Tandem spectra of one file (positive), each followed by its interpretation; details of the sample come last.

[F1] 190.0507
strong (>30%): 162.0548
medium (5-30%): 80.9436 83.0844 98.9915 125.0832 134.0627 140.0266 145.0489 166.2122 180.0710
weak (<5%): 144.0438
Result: Likely formula C10H7NO3 ([M+H]+, ion C10H8NO3+). A better scan would help confirm this. Estimated probability 0.80. It comes off at 87 s.
Chance of each structure for C10H7NO3 [M+H]+: Kynurenic acid, O=C(O)c1cc(=O)c2ccccc2[nH]1: 0.12; not listed: 0.88
Annotated peaks: 144.0438: C9H6NO+ loss of CH2O2; 162.0548: C9H8NO2+ loss of CO

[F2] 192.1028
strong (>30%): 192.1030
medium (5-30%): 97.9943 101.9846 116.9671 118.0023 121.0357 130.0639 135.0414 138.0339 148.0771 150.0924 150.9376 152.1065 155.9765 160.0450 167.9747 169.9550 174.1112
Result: Composition C11H14NO2+; not identified further. A better scan would help confirm this. It comes off at 120 s.

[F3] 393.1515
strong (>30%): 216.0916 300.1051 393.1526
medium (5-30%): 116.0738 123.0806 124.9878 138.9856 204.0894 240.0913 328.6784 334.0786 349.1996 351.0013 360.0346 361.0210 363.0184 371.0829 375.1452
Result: Best ion formula, uncertain: C16H21N6O6+. A better scan would help confirm this. It comes off at 136 s.

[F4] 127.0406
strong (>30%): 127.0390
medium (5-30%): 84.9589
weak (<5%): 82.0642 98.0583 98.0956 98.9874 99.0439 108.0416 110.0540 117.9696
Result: Best ion formula, uncertain: C6H7O3+. A better scan would help confirm this. It comes off at 41 s.

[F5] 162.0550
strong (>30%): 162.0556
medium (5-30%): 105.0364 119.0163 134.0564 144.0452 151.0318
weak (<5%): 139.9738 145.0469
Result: Best ion formula, uncertain: C9H8NO2+. Possibly formed in the source. It comes off at 86 s.

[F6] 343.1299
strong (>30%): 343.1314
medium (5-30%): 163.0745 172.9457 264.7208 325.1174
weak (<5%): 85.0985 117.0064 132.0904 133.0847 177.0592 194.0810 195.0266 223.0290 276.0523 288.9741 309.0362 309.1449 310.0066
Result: Best ion formula, uncertain: C18H19N2O5+. A better scan would help confirm this. It comes off at 134 s.

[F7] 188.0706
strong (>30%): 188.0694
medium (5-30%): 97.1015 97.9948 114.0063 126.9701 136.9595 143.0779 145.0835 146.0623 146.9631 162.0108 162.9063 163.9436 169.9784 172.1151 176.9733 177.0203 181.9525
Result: Composition C11H10NO2+; not identified further. A better scan would help confirm this. Some main peaks are unassigned, so the spectrum may be mixed. It comes off at 56 s.

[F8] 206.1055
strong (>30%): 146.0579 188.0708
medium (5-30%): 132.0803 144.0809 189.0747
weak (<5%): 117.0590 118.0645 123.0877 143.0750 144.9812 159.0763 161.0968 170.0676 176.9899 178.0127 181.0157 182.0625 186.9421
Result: Unassigned. It comes off at 58 s.

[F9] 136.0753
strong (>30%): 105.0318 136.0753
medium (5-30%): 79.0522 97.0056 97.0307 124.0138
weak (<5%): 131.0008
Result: Best ion formula, uncertain: C8H10NO+. It comes off at 100 s.

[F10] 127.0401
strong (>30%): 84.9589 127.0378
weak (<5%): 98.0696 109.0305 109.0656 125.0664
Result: Best ion formula, uncertain: C6H7O3+. A better scan would help confirm this. It comes off at 66 s.

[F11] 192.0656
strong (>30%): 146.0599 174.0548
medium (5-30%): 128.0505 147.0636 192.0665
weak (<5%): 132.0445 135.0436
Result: Likely (2-oxo-2,3-dihydro-1H-indol-3-yl)acetic acid, O=C(O)CC1C(O)=Nc2ccccc21 (C10H9NO3, [M+H]+). Estimated probability 0.78. It comes off at 127 s.
Chance of each structure for C10H9NO3 [M+H]+: (2-oxo-2,3-dihydro-1H-indol-3-yl)acetic acid, O=C(O)CC1C(O)=Nc2ccccc21: 0.78; 4-hydroxy-1,2-dihydroquinoline-2-carboxylic acid, O=C(O)C1C=C(O)c2ccccc2N1: 0.03; not listed: 0.19
Annotated peaks: 128.0505: C9H6N+ loss of CH2O2 + H2O; 146.0599: C9H8NO+ loss of CH2O2; 174.0548: C10H8NO2+ loss of H2O; 192.0665: C10H10NO3+ precursor

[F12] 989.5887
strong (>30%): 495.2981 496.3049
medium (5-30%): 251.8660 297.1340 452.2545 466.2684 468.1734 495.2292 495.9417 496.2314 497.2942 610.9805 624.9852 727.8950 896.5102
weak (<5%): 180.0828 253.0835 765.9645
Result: Best ion formula, uncertain: C56H77N8O8+. This ion alone may not settle the call. Estimated probability 0.62. It comes off at 140 s.
Annotated peaks: 896.5102: C53H66N7O6+ loss of C3H11NO2

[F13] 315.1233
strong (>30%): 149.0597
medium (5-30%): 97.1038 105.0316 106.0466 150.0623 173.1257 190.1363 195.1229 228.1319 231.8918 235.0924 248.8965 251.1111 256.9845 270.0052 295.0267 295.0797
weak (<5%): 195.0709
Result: [M+H]+ of C18H18O5; a weak lead is Diethylene glycol dibenzoate, O=C(OCCOCCOC(=O)c1ccccc1)c1ccccc1 or something close to it. Estimated probability 0.61. It comes off at 39 s.
Chance of each structure for C18H18O5 [M+H]+: Diethylene glycol dibenzoate, O=C(OCCOCCOC(=O)c1ccccc1)c1ccccc1: 0.47; not listed: 0.53
Annotated peaks: 149.0597: C9H9O2+

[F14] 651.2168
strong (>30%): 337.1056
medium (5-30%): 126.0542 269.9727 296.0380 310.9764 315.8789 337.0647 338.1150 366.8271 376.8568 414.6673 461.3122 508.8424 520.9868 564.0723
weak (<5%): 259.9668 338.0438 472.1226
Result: Likely Diethylene glycol dibenzoate, O=C(OCCOCCOC(=O)c1ccccc1)c1ccccc1 (C18H18O5, [2M+Na]+). This ion alone may not settle the call. Estimated probability 0.72. It comes off at 123 s.

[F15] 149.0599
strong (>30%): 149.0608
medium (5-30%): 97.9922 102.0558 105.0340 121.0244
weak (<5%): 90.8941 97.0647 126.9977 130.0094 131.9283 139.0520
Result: Best ion formula, uncertain: C9H9O2+. It comes off at 70 s.

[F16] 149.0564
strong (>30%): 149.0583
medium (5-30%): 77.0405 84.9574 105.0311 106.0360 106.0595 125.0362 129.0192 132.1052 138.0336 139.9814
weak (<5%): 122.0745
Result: Best ion formula, uncertain: C7H10NaO2+. A better scan would help confirm this. It comes off at 139 s.

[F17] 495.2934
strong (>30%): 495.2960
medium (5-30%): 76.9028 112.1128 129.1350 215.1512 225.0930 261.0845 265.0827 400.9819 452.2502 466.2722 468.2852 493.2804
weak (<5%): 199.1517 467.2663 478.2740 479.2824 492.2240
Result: Best ion formula, uncertain: C28H39N4O4+. A better scan would help confirm this. It comes off at 136 s.

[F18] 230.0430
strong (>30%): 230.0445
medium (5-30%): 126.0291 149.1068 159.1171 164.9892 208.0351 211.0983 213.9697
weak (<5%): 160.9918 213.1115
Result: Best ion formula, uncertain: C10H9NNaO4+. This ion alone may not settle the call. It comes off at 87 s.

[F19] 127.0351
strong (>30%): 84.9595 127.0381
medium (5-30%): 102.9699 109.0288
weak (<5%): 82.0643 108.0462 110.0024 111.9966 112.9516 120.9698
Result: Likely inorganic or metal-containing ion. A better scan would help confirm this. Estimated probability 0.56. It comes off at 103 s.

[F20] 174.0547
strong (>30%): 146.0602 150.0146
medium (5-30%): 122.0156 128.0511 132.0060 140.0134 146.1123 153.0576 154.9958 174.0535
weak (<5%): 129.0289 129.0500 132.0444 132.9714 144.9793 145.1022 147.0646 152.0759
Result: Composition C10H8NO2+; not identified further. A better scan would help confirm this. Estimated probability 0.96. It comes off at 127 s.
Chance of each structure: (2-oxo-2,3-dihydro-1H-indol-3-yl)acetic acid, O=C(O)CC1C(O)=Nc2ccccc21 as [M+H-H2O]+: 0.08; N-Phenylmaleimide, O=C1C=CC(=O)N1c1ccccc1 as [M+H]+: 0.03; not listed: 0.89
Annotated peaks: 128.0511: C9H6N+ loss of CH2O2; 132.0444: C8H6NO+ loss of C2H2O; 146.0602: C9H8NO+ loss of CO; 174.0535: C10H8NO2+ precursor

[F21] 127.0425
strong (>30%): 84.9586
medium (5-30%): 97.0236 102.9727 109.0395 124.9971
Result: Likely inorganic or metal-containing ion. A better scan would help confirm this. Estimated probability 0.62. It comes off at 92 s.

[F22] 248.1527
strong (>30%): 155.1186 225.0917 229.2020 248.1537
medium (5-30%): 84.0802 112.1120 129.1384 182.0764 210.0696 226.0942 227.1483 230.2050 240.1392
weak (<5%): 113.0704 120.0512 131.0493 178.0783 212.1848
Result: By mass alone: 129.1384 C7H17N2+, 112.1120 C7H14N+, 84.0802 C5H10N+. It comes off at 138 s.

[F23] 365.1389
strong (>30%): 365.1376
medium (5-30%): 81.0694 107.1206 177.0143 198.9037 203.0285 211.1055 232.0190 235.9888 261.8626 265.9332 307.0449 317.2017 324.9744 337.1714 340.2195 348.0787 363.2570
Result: Best ion formula, uncertain: C20H22NaO5+. This ion alone may not settle the call. It comes off at 73 s.

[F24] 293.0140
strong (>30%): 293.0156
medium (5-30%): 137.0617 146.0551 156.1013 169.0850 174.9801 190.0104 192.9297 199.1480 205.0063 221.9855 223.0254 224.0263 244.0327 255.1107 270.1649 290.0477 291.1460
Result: Best ion formula, uncertain: C9H10N4NaO2S2+. A better scan would help confirm this. It comes off at 130 s.

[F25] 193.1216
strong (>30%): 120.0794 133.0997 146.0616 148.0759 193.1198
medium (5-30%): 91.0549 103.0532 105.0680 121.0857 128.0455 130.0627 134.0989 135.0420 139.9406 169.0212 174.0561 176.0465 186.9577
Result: Losses from the precursor: C2H4O2 to 133.0997. By mass alone: 91.0549 C7H7+. It comes off at 136 s.

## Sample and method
Sample origin: Homo sapiens
MS platform: impact
Material: feces
Extract: ethanol-water (9:1)
Clinical group: healthy
Time: day 6
Method: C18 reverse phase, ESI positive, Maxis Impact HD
Dataset: Malawi Legume Study
Accession: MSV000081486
